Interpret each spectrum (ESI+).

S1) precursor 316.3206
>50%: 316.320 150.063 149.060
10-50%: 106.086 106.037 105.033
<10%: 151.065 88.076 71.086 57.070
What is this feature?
Ion formula C19H42NO2+; adduct and structure open. Elutes at 5.9 min.

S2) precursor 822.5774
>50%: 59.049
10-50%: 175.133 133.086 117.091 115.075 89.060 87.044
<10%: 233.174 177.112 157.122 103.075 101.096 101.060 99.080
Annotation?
Fragments with one fitting formula: 117.091 C6H13O2+, 115.075 C6H11O2+, 99.080 C6H11O+, 89.060 C4H9O2+, 87.044 C4H7O2+, 59.049 C3H7O+. Elutes at 5.4 min.

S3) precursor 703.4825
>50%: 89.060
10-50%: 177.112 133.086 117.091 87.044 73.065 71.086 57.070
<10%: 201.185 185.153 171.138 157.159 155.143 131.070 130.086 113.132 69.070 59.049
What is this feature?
Ion formula probably C34H71O14+. Another ion of the same compound would help confirm this. Estimated probability 0.85. Elutes at 5.8 min.
Peak assignments: m/z 57.070 C4H9+; m/z 59.049 C3H7O+; m/z 71.086 C5H11+; m/z 73.065 C4H9O+; m/z 87.044 C4H7O2+; m/z 89.060 C4H9O2+; m/z 117.091 C6H13O2+; m/z 155.143 C10H19O+; m/z 157.159 C10H21O+; m/z 177.112 C8H17O4+; m/z 185.153 C11H21O2+; m/z 201.185 C12H25O2+

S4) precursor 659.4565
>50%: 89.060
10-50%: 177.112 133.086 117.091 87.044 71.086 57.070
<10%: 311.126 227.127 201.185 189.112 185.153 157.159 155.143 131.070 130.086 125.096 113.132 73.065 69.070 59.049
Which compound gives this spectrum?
[M+H]+ of C32H66O13; a weak lead is CCCCCCCCOCCOCCOCCOCCOCCOCCOCCOCCOCCOCCOCCOCCO or something close to it. Estimated probability 0.52. Elutes at 5.8 min.
Peak assignments: m/z 57.070 C4H9+; m/z 59.049 C3H7O+; m/z 71.086 C5H11+; m/z 73.065 C4H9O+; m/z 87.044 C4H7O2+; m/z 89.060 C4H9O2+; m/z 117.091 C6H13O2+; m/z 125.096 C8H13O+; m/z 177.112 C8H17O4+; m/z 185.153 C11H21O2+; m/z 201.185 C12H25O2+; m/z 227.127 C12H19O4+
Chance of each structure for C32H66O13 [M+H]+: CCCCCCCCOCCOCCOCCOCCOCCOCCOCCOCCOCCOCCOCCOCCO: 0.32; none of these: 0.68

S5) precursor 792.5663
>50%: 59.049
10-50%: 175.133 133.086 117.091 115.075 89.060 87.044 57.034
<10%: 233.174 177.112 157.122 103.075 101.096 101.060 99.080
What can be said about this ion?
Fragments with one fitting formula: 117.091 C6H13O2+, 115.075 C6H11O2+, 99.080 C6H11O+, 89.060 C4H9O2+, 87.044 C4H7O2+, 59.049 C3H7O+, 57.034 C3H5O+. Elutes at 5.6 min.

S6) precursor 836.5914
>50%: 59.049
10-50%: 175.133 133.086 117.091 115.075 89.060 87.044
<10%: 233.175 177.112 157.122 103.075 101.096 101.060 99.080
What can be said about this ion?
Fragments with one fitting formula: 117.091 C6H13O2+, 115.075 C6H11O2+, 99.080 C6H11O+, 89.060 C4H9O2+, 87.044 C4H7O2+, 59.049 C3H7O+. Elutes at 5.6 min.

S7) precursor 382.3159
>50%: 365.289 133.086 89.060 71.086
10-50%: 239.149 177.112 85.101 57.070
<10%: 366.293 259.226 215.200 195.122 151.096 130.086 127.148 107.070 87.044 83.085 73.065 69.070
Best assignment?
[M+NH4]+ of C19H40O6; a weak lead is 3,6,9,12,15-Pentaoxatetracosan-1-ol, CCCCCCCCCOCCOCCOCCOCCOCCO or something close to it. Class: Organooxygen compounds. Estimated probability 0.51. Elutes at 5.9 min.
Peak assignments: m/z 57.070 C4H9+; m/z 69.070 C5H9+; m/z 71.086 C5H11+; m/z 85.101 C6H13+; m/z 89.060 C4H9O2+; m/z 127.148 C9H19+; m/z 151.096 C6H15O4+; m/z 177.112 C8H17O4+; m/z 239.149 C10H23O6+ loss of C9H21N; m/z 365.289 C19H41O6+ loss of NH3
Chance of each structure for C19H40O6 [M+NH4]+: 3,6,9,12,15-Pentaoxatetracosan-1-ol, CCCCCCCCCOCCOCCOCCOCCOCCO: 0.37; CCC(C)CCCCCOCCOCCOCCOCCOCCO: 0.07; CCCCCCC(C)COCCOCCOCCOCCOCCO: 0.07; CCCC(C)CCCCOCCOCCOCCOCCOCCO: 0.05; CCCCCC(C)CCOCCOCCOCCOCCOCCO: 0.05; none of these: 0.39

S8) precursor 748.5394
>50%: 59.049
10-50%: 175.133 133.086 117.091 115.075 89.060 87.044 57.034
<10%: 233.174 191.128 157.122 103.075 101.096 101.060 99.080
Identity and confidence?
Ion C36H78NO14+, likely [M+NH4]+ of C36H74O14; structure open. Estimated probability 0.83. Elutes at 5.6 min.
Peak assignments: m/z 57.034 C3H5O+; m/z 59.049 C3H7O+; m/z 87.044 C4H7O2+; m/z 89.060 C4H9O2+; m/z 99.080 C6H11O+; m/z 103.075 C5H11O2+; m/z 115.075 C6H11O2+; m/z 117.091 C6H13O2+; m/z 175.133 C9H19O3+; m/z 233.174 C12H25O4+

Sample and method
Source given for the study: built environment
Acquired on: Q Exactive
Preparation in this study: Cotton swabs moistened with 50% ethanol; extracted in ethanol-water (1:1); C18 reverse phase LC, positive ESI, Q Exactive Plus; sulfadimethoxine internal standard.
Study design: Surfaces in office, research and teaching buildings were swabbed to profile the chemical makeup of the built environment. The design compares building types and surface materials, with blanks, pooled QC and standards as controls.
Setting: office building
Surface location: water_fountain
Material: metal surface swab
Method: C18 positive ESI Q Exactive Plus
Extract: 50% ethanol
Study: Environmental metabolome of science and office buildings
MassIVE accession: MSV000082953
